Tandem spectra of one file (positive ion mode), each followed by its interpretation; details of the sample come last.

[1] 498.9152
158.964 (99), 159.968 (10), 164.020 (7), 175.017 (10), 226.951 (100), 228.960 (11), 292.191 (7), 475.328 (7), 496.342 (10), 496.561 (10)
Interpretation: Likely inorganic or metal-containing ion. Estimated probability 0.80. It comes off at 2533 s.

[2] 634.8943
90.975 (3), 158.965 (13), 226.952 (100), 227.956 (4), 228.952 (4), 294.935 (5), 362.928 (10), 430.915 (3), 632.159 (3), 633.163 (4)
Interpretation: Likely inorganic or metal-containing ion. Estimated probability 0.80. It comes off at 2551 s.

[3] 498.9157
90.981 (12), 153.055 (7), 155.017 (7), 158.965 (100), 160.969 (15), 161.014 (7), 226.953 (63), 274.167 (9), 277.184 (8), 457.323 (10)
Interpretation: Likely inorganic or metal-containing ion. Estimated probability 0.80. It comes off at 2526 s.

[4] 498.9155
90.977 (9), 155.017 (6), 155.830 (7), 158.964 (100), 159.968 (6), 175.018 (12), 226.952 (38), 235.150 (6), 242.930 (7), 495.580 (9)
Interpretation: Likely inorganic or metal-containing ion. Estimated probability 0.80. It comes off at 2534 s.

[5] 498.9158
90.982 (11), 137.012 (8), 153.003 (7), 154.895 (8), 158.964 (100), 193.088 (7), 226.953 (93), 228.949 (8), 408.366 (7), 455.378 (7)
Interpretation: Likely inorganic or metal-containing ion. Estimated probability 0.80. It comes off at 2540 s.

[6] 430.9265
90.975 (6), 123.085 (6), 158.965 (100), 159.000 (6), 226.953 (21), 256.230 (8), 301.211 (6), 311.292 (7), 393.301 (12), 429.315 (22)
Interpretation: Likely inorganic or metal-containing ion. Estimated probability 0.80. It comes off at 2520 s.

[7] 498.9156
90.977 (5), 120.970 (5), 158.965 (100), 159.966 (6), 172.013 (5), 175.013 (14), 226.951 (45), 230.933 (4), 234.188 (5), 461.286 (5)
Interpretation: Likely inorganic or metal-containing ion. Estimated probability 0.80. It comes off at 2531 s.

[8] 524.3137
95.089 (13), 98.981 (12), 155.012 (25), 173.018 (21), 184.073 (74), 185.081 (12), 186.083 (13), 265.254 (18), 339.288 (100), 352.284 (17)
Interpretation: Tentatively the lipid LPC 20:5 (C28H48NO7P, [M+H-H2O]+). Estimated probability 0.50. It comes off at 1913 s.
Peak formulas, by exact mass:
  m/z 352.284 C21H38NO3+ (loss of C7H9O3P)
  m/z 339.288 C21H39O3+ (loss of C7H8NO3P)
  m/z 265.254 C18H33O+
  m/z 184.073 C5H15NO4P+
  m/z 173.018 C3H10O6P+

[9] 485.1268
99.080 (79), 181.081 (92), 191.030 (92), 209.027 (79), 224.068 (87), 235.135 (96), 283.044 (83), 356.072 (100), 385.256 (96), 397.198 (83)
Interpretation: Ion formula probably C19H26NaO13+. Estimated probability 0.56. It comes off at 2357 s.
Peak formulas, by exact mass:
  m/z 191.030 C8H8NaO4+
  m/z 181.081 C8H14NaO3+
  m/z 99.080 C6H11O+

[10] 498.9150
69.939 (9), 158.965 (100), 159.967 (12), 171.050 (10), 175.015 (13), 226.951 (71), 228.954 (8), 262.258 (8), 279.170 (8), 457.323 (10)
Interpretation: Likely inorganic or metal-containing ion. Estimated probability 0.80. It comes off at 2529 s.

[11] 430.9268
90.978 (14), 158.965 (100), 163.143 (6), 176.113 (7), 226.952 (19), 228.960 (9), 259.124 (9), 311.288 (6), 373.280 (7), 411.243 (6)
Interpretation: Likely inorganic or metal-containing ion. Estimated probability 0.80. It comes off at 2547 s.

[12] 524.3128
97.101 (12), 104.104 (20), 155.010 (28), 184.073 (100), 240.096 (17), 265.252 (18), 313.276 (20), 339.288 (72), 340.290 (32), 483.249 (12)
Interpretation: Ion formula probably C28H47NO6P+. Estimated probability 0.56. It comes off at 1906 s.
Peak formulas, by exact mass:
  m/z 339.288 C21H39O3+ (loss of C7H8NO3P)
  m/z 265.252 C18H33O+
  m/z 155.010 C3H8O5P+
  m/z 97.101 C7H13+

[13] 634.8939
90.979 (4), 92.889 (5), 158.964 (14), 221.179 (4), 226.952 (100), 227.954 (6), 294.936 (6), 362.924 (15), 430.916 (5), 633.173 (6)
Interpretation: Likely inorganic or metal-containing ion. Estimated probability 0.80. It comes off at 2532 s.

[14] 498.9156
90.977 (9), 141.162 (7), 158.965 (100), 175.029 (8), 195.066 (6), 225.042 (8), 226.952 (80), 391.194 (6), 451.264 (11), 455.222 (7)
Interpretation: Likely inorganic or metal-containing ion. Estimated probability 0.80. It comes off at 2539 s.

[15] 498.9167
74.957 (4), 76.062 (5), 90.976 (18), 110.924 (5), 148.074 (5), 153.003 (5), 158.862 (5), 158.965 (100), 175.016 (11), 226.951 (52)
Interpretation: Likely inorganic or metal-containing ion. Estimated probability 0.80. It comes off at 2542 s.

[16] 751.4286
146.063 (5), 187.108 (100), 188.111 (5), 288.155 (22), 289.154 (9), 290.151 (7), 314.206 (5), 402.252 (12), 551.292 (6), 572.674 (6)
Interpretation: [M+H]+ of C47H54N6O3, probably CC(=O)N1CCN(c2ccc(CN(C(=O)C=Cc3ccc(C(C)(C)C)cc3)C(Cc3ccccc3)C(=O)N3CCN(Cc4ccc(C#N)cc4)CC3)cc2)CC1. Estimated probability 0.79. It comes off at 997 s.
Peak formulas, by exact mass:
  m/z 289.154 C16H21N2O3+
  m/z 288.155 C17H22NO3+
  m/z 187.108 C8H15N2O3+
Chance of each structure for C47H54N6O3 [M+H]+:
  CC(=O)N1CCN(c2ccc(CN(C(=O)C=Cc3ccc(C(C)(C)C)cc3)C(Cc3ccccc3)C(=O)N3CCN(Cc4ccc(C#N)cc4)CC3)cc2)CC1 0.79
  something else 0.21

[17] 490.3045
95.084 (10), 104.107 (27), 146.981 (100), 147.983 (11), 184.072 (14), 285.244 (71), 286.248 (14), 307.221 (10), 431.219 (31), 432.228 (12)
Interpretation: Ion formula probably C23H50NNaO4PS+. This ion alone may not settle the call. Estimated probability 0.58. It comes off at 1702 s.
Peak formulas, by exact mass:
  m/z 432.228 C19H40NNaO4PS+ (loss of C4H10)
  m/z 146.981 C2H5NaO4P+
  m/z 104.107 C5H14NO+

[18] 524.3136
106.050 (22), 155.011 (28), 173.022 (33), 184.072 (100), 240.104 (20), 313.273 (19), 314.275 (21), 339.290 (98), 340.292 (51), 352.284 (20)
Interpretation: Tentatively the lipid LPC 20:5 (C28H48NO7P, [M+H-H2O]+). Estimated probability 0.56. It comes off at 1909 s.
Peak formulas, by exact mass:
  m/z 352.284 C21H38NO3+ (loss of C7H9O3P)
  m/z 339.290 C21H39O3+ (loss of C7H8NO3P)
  m/z 313.273 C19H37O3+
  m/z 240.104 C15H14NO2+
  m/z 184.072 C5H15NO4P+
  m/z 106.050 C3H8NO3+

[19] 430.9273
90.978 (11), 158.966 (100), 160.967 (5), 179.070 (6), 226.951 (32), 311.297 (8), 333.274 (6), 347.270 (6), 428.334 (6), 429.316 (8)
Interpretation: Likely inorganic or metal-containing ion. Estimated probability 0.80. It comes off at 2540 s.

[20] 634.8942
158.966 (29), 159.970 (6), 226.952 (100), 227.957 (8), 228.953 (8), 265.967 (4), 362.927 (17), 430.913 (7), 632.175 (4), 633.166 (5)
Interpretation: Likely inorganic or metal-containing ion. Estimated probability 0.80. It comes off at 2543 s.

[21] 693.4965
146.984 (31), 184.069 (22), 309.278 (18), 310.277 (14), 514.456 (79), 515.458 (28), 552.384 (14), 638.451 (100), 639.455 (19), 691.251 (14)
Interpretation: Ion formula probably C39H70N2O6P+. Estimated probability 0.52. It comes off at 2287 s.
Peak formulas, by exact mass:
  m/z 638.451 C36H65NO6P+ (loss of C3H5N)
  m/z 552.384 C31H55NO5P+ (loss of C8H15NO)
  m/z 309.278 C20H37O2+
  m/z 146.984 C4H4O4P+

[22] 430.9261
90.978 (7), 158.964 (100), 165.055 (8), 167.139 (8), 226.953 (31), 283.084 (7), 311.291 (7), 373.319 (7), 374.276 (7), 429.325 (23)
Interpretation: Likely inorganic or metal-containing ion. Estimated probability 0.80. It comes off at 2550 s.

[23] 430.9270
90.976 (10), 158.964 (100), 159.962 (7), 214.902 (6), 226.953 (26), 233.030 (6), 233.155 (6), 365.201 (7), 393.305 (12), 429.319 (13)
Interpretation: Likely inorganic or metal-containing ion. Estimated probability 0.80. It comes off at 2541 s.

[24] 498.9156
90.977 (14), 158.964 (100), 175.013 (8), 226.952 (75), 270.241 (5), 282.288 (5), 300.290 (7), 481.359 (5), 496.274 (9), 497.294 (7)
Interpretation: Likely inorganic or metal-containing ion. Estimated probability 0.80. It comes off at 2549 s.

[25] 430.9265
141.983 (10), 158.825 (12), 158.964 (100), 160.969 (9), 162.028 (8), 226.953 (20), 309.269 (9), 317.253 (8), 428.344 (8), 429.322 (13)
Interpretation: Likely inorganic or metal-containing ion. Estimated probability 0.80. It comes off at 2536 s.

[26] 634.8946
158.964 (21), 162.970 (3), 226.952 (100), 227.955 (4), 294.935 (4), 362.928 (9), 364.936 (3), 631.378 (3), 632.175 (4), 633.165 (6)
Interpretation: Likely inorganic or metal-containing ion. Estimated probability 0.80. It comes off at 2549 s.

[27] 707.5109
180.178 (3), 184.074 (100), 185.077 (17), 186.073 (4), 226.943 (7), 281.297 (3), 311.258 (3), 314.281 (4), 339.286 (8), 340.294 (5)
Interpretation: Tentatively the lipid SM 35:6;O2 (C40H71N2O6P, [M+H]+). Estimated probability 0.66. It comes off at 2416 s.
Peak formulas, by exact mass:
  m/z 339.286 C21H39O3+
  m/z 314.281 C22H36N+

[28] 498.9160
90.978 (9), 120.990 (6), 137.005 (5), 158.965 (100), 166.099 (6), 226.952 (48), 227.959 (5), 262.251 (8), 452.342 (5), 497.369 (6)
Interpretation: Likely inorganic or metal-containing ion. Estimated probability 0.80. It comes off at 2537 s.

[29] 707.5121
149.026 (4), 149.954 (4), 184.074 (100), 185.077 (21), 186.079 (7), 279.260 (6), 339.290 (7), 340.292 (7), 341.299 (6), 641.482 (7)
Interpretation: Tentatively the lipid SM 35:6;O2 (C40H71N2O6P, [M+H]+). Estimated probability 0.56. It comes off at 2421 s.

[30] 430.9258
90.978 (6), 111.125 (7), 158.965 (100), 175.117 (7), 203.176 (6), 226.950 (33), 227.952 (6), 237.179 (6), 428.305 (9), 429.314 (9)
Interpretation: Likely inorganic or metal-containing ion. Estimated probability 0.80. It comes off at 2546 s.

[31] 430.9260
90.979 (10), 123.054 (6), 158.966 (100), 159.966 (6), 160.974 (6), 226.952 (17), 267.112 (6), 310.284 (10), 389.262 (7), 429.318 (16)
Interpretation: Likely inorganic or metal-containing ion. Estimated probability 0.80. It comes off at 2531 s.

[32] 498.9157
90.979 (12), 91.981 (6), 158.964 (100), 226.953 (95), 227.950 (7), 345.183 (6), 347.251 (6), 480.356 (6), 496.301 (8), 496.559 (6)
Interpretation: Likely inorganic or metal-containing ion. Estimated probability 0.80. It comes off at 2547 s.

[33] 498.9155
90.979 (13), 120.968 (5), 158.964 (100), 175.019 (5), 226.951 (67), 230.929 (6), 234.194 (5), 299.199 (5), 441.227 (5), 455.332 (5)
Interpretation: Likely inorganic or metal-containing ion. Estimated probability 0.80. It comes off at 2536 s.

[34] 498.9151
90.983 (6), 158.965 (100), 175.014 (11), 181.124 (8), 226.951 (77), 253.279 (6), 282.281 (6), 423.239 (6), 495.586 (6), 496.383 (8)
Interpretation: Likely inorganic or metal-containing ion. This scan alone may not settle the call. Estimated probability 0.77. It comes off at 2517 s.

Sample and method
Sample origin: Homo sapiens
Instrument: maXis
Study design: Sputum samples from people with cystic fibrosis are compared with samples from non-CF (healthy) individuals by LC-MS/MS on a maXis instrument. The design supports a comparison of disease groups.
Sample metadata: method: maXis instrument, HPLC; clinical group: cystic fibrosis; material: sputum
Project: CF sputum HPLC CF v non-CF maxis
Keywords: Cystic Fibrosis
Accession: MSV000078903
